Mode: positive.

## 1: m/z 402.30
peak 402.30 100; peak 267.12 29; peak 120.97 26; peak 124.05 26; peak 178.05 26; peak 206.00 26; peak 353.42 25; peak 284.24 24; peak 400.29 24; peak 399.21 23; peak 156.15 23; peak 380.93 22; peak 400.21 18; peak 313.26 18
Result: Tentative composition C25H40NO3+. RT = 41.3 min

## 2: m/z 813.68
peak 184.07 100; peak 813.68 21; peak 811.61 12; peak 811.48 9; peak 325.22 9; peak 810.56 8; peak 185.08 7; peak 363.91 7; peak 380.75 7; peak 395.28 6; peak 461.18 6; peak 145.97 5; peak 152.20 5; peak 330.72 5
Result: Likely the lipid SM 42:2;O2 (C47H93N2O6P, [M+H]+). (p = 0.74). RT = 41.6 min

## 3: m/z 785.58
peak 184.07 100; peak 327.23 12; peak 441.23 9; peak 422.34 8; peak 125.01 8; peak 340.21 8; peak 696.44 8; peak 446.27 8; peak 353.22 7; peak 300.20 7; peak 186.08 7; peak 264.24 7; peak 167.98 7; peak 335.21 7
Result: Tentative composition C43H82N2O8P+. RT = 42.6 min

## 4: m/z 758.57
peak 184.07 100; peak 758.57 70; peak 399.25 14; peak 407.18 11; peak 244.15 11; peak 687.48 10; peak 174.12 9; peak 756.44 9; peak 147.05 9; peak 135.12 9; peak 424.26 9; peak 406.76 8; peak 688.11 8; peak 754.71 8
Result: C42H81NO8P+; most likely C42H80NO8P as [M+H]+. No structure assigned. (p = 0.90). RT = 43.0 min

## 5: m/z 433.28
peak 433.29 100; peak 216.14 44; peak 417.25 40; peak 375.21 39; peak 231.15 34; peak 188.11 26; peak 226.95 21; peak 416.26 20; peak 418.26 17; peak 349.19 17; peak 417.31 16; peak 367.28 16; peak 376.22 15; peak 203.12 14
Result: Tentative composition C28H37N2O2+. (p = 0.57). RT = 43.0 min.
Ranked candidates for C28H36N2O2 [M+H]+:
  CCOc1ccc2c(c1)C(C)=CC(C)(C)N2c1cc(OCC)cc2c1NC(C)(C)C=C2C 0.29
  something else 0.71

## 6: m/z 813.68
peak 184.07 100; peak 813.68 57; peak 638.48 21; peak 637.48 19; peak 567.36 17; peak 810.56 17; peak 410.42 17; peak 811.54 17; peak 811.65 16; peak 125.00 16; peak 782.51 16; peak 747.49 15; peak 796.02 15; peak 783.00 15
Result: C47H94N2O6P+; most likely C47H93N2O6P as [M+H]+. No structure assigned. RT = 44.3 min

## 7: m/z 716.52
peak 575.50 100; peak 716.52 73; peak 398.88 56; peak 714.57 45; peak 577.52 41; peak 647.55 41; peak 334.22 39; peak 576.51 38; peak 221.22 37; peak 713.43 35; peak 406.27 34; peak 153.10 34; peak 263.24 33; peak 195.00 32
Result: Tentative composition C39H75NO8P+. RT = 44.6 min

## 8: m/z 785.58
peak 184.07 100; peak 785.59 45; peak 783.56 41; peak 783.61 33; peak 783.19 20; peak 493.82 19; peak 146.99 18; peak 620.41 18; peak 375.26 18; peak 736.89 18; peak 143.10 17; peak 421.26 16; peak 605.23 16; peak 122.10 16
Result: Tentative composition C43H82N2O8P+. RT = 44.6 min

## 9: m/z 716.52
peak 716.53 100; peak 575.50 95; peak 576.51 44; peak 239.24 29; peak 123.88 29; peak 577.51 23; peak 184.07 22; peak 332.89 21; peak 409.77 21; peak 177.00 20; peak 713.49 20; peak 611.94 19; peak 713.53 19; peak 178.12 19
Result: Tentative composition C39H75NO8P+. RT = 45.1 min

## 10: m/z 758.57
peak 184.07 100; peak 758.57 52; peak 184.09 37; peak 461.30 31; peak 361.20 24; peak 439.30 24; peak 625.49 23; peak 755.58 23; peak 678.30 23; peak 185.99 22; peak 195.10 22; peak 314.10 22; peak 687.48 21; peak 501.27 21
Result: C42H81NO8P+; most likely C42H80NO8P as [M+H]+. No structure assigned. RT = 45.2 min

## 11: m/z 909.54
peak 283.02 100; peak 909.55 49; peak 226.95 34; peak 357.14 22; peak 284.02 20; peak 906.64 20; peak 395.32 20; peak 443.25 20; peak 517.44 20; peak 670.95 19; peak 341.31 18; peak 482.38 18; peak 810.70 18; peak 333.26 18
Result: Tentative composition C47H83NaO13P+. RT = 45.2 min

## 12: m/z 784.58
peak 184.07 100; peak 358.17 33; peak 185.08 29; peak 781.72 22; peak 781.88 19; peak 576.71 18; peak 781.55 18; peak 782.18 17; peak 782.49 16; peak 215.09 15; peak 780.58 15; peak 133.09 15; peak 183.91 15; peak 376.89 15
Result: Likely the lipid PC 36:3 (C44H82NO8P, [M+H]+). RT = 45.3 min

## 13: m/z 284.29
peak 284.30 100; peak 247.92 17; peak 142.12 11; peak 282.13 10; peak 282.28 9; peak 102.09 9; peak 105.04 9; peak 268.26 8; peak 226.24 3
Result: Tentative composition C18H38NO+. RT = 45.7 min

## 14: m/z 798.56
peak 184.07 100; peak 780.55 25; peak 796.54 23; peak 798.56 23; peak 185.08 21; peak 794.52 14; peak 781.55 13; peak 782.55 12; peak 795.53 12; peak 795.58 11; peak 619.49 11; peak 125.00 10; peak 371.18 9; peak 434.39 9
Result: C44H81NO9P+; most likely C44H80NO9P as [M+H]+. No structure assigned. (p = 0.74). RT = 46.3 min

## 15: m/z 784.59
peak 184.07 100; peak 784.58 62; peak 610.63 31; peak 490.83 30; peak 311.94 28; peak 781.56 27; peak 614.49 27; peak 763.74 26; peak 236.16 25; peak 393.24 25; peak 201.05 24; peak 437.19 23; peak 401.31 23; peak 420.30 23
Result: Tentative composition C44H83NO8P+. RT = 46.4 min

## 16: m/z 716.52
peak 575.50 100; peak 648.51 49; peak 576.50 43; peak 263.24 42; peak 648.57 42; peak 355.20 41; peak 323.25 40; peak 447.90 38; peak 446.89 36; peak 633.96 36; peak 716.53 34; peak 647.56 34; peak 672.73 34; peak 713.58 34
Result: Tentative composition C39H75NO8P+. RT = 46.6 min

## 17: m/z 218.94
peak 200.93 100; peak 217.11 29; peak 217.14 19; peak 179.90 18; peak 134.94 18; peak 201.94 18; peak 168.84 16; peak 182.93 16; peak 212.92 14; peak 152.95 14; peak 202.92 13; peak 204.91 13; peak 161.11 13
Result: Reads as inorganic or metal-containing ion. (p = 0.65). RT = 47.4 min

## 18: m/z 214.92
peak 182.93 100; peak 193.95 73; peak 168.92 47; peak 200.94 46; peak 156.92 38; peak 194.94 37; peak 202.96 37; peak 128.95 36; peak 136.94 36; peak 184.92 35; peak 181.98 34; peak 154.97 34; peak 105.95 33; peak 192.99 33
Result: Reads as inorganic or metal-containing ion. (p = 0.65). RT = 47.6 min

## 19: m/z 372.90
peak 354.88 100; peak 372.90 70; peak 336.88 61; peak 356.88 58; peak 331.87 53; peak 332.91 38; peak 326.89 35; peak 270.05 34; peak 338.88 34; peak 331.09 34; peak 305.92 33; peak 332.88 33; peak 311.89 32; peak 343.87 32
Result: Reads as inorganic or metal-containing ion. (p = 0.65). RT = 47.6 min

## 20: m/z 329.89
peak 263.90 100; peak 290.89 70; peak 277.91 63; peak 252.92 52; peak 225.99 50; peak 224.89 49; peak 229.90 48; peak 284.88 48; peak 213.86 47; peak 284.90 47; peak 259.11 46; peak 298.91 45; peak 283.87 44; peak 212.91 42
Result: Reads as inorganic or metal-containing ion. (p = 0.65). RT = 47.7 min

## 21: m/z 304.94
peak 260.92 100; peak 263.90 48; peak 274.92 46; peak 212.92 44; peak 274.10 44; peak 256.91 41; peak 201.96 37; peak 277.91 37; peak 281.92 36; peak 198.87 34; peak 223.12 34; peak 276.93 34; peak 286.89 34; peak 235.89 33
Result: Reads as inorganic or metal-containing ion. (p = 0.65). RT = 47.8 min

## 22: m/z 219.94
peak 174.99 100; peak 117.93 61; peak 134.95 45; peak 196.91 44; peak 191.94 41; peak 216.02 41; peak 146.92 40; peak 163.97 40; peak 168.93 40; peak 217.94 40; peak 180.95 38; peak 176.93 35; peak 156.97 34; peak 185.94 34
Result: Reads as inorganic or metal-containing ion. (p = 0.65). RT = 47.9 min

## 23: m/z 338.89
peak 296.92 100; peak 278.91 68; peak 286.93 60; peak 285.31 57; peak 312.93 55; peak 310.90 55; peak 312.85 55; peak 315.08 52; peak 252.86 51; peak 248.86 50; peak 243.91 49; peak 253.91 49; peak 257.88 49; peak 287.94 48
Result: Reads as inorganic or metal-containing ion. (p = 0.65). RT = 48.1 min

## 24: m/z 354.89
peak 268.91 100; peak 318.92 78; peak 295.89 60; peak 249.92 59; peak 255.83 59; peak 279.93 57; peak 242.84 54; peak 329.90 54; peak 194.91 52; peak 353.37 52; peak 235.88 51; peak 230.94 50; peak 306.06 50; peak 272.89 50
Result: Reads as inorganic or metal-containing ion. (p = 0.65). RT = 48.2 min

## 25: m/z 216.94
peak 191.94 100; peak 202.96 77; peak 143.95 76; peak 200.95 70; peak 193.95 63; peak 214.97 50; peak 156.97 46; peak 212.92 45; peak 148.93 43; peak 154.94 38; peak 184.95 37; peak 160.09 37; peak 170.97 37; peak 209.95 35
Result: Reads as inorganic or metal-containing ion. (p = 0.65). RT = 48.4 min

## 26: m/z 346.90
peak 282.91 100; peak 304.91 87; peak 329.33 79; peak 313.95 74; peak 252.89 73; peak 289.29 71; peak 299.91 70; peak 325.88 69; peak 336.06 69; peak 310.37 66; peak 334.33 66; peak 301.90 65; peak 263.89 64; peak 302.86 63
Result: Reads as inorganic or metal-containing ion. (p = 0.65). RT = 48.4 min

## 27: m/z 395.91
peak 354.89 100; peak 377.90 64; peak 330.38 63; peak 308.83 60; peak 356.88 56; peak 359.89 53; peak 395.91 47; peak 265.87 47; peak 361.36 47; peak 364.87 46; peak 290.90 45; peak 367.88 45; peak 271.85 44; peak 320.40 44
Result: Reads as inorganic or metal-containing ion. (p = 0.65). RT = 48.5 min

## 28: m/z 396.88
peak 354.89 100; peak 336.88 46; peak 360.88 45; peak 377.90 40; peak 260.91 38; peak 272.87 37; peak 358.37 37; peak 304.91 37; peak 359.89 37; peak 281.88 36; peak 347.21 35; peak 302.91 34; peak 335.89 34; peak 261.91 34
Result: Reads as inorganic or metal-containing ion. (p = 0.65). RT = 48.5 min

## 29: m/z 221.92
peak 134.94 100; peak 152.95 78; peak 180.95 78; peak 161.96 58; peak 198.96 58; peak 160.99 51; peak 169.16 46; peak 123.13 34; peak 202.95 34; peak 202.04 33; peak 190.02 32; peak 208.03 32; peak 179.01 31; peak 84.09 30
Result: Reads as inorganic or metal-containing ion. (p = 0.65). RT = 48.5 min

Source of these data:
Instrument: maXis
Run type: medium control
Dose: 10 mg per 100 uL
Material: plant feed
Data set: Autism MIA mouse model 20140808
